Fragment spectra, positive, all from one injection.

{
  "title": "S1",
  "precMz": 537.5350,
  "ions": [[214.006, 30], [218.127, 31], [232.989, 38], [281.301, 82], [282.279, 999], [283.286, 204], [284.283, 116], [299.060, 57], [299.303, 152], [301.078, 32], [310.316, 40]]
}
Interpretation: [M+H]+ of C34H68N2O2; a weak lead is N-[2-(hexadecanoylamino)ethyl]hexadecanamide, CCCCCCCCCCCCCCCC(=O)NCCNC(=O)CCCCCCCCCCCCCCC or something close to it. Class: Fatty Acyls. RT 567 s.
Ranked candidates for C34H68N2O2 [M+H]+: N-[2-(hexadecanoylamino)ethyl]hexadecanamide, CCCCCCCCCCCCCCCC(=O)NCCNC(=O)CCCCCCCCCCCCCCC: 0.39; not listed: 0.61

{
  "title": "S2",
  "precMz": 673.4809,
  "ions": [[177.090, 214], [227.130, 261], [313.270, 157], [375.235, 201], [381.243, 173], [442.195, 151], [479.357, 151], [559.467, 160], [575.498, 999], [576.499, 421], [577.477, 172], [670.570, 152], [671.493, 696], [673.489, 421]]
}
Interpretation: Composition C37H70O8P+; not identified further. A better scan would help confirm this. RT 571 s.

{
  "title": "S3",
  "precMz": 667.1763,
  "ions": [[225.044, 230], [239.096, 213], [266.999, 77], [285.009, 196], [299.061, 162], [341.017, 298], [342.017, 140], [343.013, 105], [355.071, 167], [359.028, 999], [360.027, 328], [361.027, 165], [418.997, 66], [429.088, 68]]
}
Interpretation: Reads as siloxane background ion. RT 576 s.

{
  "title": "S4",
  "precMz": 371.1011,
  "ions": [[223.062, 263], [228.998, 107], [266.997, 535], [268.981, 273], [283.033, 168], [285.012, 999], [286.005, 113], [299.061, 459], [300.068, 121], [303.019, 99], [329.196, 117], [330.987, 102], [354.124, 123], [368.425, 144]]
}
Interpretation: Reads as siloxane background ion. A better scan would help confirm this. RT 577 s.

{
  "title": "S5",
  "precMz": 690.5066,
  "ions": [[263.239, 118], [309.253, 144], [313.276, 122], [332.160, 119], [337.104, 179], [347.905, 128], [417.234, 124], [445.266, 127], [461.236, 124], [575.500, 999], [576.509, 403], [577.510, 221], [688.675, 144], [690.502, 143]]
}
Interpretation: Assigned ions: 576.509 C33H71NO4P+, 337.104 C13H22O8P+. Composition C37H73NO8P+; not identified further. RT 585 s.

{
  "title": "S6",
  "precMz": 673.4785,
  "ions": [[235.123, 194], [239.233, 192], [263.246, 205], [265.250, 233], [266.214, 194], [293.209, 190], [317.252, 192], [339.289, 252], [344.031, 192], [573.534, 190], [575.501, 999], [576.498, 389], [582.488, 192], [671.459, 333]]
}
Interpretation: Mass differences fit H3PO4 to 575.501. Composition C37H70O8P+; not identified further. A better scan would help confirm this. RT 595 s.

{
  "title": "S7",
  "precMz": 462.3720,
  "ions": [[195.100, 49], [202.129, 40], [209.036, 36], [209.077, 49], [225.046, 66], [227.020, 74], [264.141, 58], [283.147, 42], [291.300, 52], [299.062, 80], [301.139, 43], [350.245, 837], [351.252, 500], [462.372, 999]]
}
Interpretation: Formula candidates: C25H53NO4P+, score 0.27. RT 601 s.

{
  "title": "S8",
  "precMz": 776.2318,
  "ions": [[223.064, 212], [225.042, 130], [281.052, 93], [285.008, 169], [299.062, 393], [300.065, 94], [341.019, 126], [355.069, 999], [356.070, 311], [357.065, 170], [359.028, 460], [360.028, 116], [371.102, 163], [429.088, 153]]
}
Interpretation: Reads as siloxane background ion. RT 602 s.

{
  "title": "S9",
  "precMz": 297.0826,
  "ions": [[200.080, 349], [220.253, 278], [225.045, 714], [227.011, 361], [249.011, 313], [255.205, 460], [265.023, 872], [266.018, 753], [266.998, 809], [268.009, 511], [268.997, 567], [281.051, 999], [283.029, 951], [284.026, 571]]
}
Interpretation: Reads as siloxane background ion. A better scan would help confirm this. RT 604 s.

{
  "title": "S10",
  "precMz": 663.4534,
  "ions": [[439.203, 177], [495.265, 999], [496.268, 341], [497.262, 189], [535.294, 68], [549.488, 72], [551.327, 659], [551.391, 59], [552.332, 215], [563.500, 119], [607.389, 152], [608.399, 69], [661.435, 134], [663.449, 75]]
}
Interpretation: Main product ions: 607.389 C38H56O4P+, 551.327 C34H48O4P+, 495.265 C30H40O4P+, 439.203 C26H32O4P+. [M+H]+ of C42H63O4P, probably Tris(2,4-di-tert-butylphenyl)phosphate, CC(C)(C)c1ccc(OP(=O)(Oc2ccc(C(C)(C)C)cc2C(C)(C)C)Oc2ccc(C(C)(C)C)cc2C(C)(C)C)c(C(C)(C)C)c1. Class: Organic phosphoric acids and derivatives. RT 605 s.
Ranked candidates for C42H63O4P [M+H]+: Tris(2,4-di-tert-butylphenyl)phosphate, CC(C)(C)c1ccc(OP(=O)(Oc2ccc(C(C)(C)C)cc2C(C)(C)C)Oc2ccc(C(C)(C)C)cc2C(C)(C)C)c(C(C)(C)C)c1: 0.79; not listed: 0.21

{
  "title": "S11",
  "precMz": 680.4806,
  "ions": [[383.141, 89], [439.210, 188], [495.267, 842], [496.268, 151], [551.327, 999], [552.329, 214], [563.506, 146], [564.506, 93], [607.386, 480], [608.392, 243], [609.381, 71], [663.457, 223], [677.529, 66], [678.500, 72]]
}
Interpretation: Ion formula probably C42H67NO4P+. Another ion of the same compound would help confirm this. RT 606 s.

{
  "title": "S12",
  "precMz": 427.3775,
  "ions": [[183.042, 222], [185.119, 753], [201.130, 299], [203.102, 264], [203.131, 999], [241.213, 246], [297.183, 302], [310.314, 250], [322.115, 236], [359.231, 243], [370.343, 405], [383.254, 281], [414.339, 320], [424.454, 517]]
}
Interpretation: Ion formula probably C26H51O4+. A better scan would help confirm this. Much of the strong signal is not assigned to this ion. RT 608 s.

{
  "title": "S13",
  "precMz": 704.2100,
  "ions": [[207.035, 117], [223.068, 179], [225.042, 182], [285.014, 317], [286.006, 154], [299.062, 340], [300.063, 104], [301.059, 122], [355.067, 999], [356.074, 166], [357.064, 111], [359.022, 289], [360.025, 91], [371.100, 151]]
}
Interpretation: Reads as siloxane background ion. RT 612 s.

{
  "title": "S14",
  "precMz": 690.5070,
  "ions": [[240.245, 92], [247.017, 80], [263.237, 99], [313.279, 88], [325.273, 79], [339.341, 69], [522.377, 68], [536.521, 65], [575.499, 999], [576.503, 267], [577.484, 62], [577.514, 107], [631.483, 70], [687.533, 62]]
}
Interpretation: Composition C37H73NO8P+; not identified further. A better scan would help confirm this. RT 616 s.

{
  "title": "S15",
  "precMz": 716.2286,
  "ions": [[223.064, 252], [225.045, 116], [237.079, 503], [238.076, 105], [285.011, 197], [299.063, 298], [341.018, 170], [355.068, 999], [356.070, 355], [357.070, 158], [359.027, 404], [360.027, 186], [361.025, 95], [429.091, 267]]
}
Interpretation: Reads as siloxane background ion. RT 622 s.

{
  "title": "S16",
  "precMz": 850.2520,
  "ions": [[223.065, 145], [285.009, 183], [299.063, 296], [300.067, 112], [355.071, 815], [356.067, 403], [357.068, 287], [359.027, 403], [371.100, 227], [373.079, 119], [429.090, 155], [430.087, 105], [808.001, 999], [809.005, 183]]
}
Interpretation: Reads as siloxane background ion. RT 625 s.

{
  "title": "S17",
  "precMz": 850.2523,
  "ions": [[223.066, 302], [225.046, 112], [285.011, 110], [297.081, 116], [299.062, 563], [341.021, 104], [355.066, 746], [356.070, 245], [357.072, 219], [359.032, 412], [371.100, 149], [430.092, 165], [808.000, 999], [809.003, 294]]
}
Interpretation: Reads as siloxane background ion. RT 625 s.

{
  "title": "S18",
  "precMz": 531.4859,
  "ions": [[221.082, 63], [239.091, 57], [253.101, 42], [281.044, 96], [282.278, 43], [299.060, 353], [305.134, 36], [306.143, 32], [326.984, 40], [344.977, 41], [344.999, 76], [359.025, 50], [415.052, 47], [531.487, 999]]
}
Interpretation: Composition C32H64N2NaO2+; not identified further. Another ion of the same compound would help confirm this. RT 639 s.

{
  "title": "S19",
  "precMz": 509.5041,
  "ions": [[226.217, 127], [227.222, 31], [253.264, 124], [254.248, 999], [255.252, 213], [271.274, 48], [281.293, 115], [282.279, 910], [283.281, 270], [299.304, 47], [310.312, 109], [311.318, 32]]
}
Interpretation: Peaks explained: 282.279 C18H36NO+, 254.248 C16H32NO+. [M+H]+ of C32H64N2O2; a weak lead is N-[2-(tetradecanoylamino)ethyl]hexadecanamide, CCCCCCCCCCCCCCCC(=O)NCCNC(=O)CCCCCCCCCCCCC or something close to it. Class: Fatty Acyls. RT 639 s.
Ranked candidates for C32H64N2O2 [M+H]+: N-[2-(tetradecanoylamino)ethyl]hexadecanamide, CCCCCCCCCCCCCCCC(=O)NCCNC(=O)CCCCCCCCCCCCC: 0.50; not listed: 0.50

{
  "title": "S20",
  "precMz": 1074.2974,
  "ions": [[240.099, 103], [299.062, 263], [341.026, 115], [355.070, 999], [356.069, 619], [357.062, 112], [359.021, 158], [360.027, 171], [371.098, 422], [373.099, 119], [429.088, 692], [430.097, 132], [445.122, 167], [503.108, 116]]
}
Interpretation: Reads as siloxane background ion. RT 647 s.

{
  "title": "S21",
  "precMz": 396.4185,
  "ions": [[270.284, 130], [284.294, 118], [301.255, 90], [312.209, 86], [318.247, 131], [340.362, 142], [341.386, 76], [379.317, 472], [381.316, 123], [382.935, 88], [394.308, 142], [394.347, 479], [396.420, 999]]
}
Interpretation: Ion formula probably C26H54NO+. A better scan would help confirm this. Much of the strong signal is not assigned to this ion. RT 650 s.

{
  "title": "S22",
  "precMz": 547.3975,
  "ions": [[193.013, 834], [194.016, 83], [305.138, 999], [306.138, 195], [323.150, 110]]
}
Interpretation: Fragments: 305.138 C17H21O5+, 193.013 C9H5O5+. Ion C33H55O6+, likely [M+H]+ of C33H54O6; structure open. Class: Benzene and substituted derivatives. RT 650 s.
Ranked candidates for C33H54O6 [M+H]+: Tris(2-ethylhexyl)trimellitate, CCCCC(CC)COC(=O)c1ccc(C(=O)OCC(CC)CCCC)c(C(=O)OCC(CC)CCCC)c1: 0.27; trioctyl benzene-1,2,4-tricarboxylate, CCCCCCCCOC(=O)c1ccc(C(=O)OCCCCCCCC)c(C(=O)OCCCCCCCC)c1: 0.19; tris(6-methylheptyl) benzene-1,2,4-tricarboxylate, CC(C)CCCCCOC(=O)c1ccc(C(=O)OCCCCCC(C)C)c(C(=O)OCCCCCC(C)C)c1: 0.05; trioctan-2-yl benzene-1,2,4-tricarboxylate, CCCCCCC(C)OC(=O)c1ccc(C(=O)OC(C)CCCCCC)c(C(=O)OC(C)CCCCCC)c1: 0.04; not listed: 0.45

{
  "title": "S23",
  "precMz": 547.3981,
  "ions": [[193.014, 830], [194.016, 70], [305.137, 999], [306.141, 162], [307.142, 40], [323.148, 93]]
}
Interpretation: Fragments: 323.148 C17H23O6+, 305.137 C17H21O5+, 193.014 C9H5O5+. Ion C33H55O6+, likely [M+H]+ of C33H54O6; structure open. Class: Benzene and substituted derivatives. RT 651 s.
Ranked candidates for C33H54O6 [M+H]+: Tris(2-ethylhexyl)trimellitate, CCCCC(CC)COC(=O)c1ccc(C(=O)OCC(CC)CCCC)c(C(=O)OCC(CC)CCCC)c1: 0.27; trioctyl benzene-1,2,4-tricarboxylate, CCCCCCCCOC(=O)c1ccc(C(=O)OCCCCCCCC)c(C(=O)OCCCCCCCC)c1: 0.19; tris(6-methylheptyl) benzene-1,2,4-tricarboxylate, CC(C)CCCCCOC(=O)c1ccc(C(=O)OCCCCCC(C)C)c(C(=O)OCCCCCC(C)C)c1: 0.05; trioctan-2-yl benzene-1,2,4-tricarboxylate, CCCCCCC(C)OC(=O)c1ccc(C(=O)OC(C)CCCCCC)c(C(=O)OC(C)CCCCCC)c1: 0.04; not listed: 0.45

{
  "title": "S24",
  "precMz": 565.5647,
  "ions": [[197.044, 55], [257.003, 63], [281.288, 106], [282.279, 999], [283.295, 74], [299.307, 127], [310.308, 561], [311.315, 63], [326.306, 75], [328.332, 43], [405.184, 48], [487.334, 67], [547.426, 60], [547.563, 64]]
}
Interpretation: [M+H]+ of C36H72N2O2; a weak lead is N-[2-(hexadecanoylamino)ethyl]octadecanamide, CCCCCCCCCCCCCCCCCC(=O)NCCNC(=O)CCCCCCCCCCCCCCC or something close to it. A better scan would help confirm this. RT 658 s.
Ranked candidates for C36H72N2O2 [M+H]+: N-[2-(hexadecanoylamino)ethyl]octadecanamide, CCCCCCCCCCCCCCCCCC(=O)NCCNC(=O)CCCCCCCCCCCCCCC: 0.65; not listed: 0.35

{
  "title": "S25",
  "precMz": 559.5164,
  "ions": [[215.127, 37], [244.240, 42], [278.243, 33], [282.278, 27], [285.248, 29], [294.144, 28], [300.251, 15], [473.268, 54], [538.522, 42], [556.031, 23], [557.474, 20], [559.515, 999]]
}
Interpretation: Composition C34H68N2NaO2+; not identified further. Another ion of the same compound would help confirm this. RT 681 s.

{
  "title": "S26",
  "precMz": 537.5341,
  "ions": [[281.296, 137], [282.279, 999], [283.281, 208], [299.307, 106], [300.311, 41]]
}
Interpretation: Main product ions: 299.307 C18H39N2O+, 282.279 C18H36NO+, 281.296 C18H37N2+. [M+H]+ of C34H68N2O2; a weak lead is N-[2-(hexadecanoylamino)ethyl]hexadecanamide, CCCCCCCCCCCCCCCC(=O)NCCNC(=O)CCCCCCCCCCCCCCC or something close to it. Class: Fatty Acyls. RT 682 s.
Ranked candidates for C34H68N2O2 [M+H]+: N-[2-(hexadecanoylamino)ethyl]hexadecanamide, CCCCCCCCCCCCCCCC(=O)NCCNC(=O)CCCCCCCCCCCCCCC: 0.68; not listed: 0.32

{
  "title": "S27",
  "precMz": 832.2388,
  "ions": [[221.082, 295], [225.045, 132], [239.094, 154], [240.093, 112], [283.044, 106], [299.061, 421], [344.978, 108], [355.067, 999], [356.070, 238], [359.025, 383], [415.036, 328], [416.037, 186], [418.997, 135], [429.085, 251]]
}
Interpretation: Reads as siloxane background ion. RT 699 s.

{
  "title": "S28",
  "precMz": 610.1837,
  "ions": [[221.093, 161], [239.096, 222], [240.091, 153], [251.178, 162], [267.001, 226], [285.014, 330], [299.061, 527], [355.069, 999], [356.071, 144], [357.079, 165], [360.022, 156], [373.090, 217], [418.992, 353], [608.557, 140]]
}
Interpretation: Reads as siloxane background ion. A better scan would help confirm this. RT 703 s.

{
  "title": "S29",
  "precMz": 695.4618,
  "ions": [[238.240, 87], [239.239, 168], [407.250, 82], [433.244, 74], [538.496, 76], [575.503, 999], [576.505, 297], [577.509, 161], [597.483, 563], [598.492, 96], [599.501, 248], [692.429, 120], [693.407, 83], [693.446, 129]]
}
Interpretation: Mass differences fit H3PO4 to 597.483. Main product ions: 599.501 C37H68NaO4+, 597.483 C37H66NaO4+, 575.503 C35H68NaO4+. Probably PA 34:2, C37H69O8P, as [M+Na]+. RT 726 s.

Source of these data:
Instrument: maXis
Study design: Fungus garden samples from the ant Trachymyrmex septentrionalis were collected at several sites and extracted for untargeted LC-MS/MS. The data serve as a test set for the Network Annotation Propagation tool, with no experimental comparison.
Method: C18 reversed phase, ESI, maXis Q-TOF
Run type: blank
Dataset: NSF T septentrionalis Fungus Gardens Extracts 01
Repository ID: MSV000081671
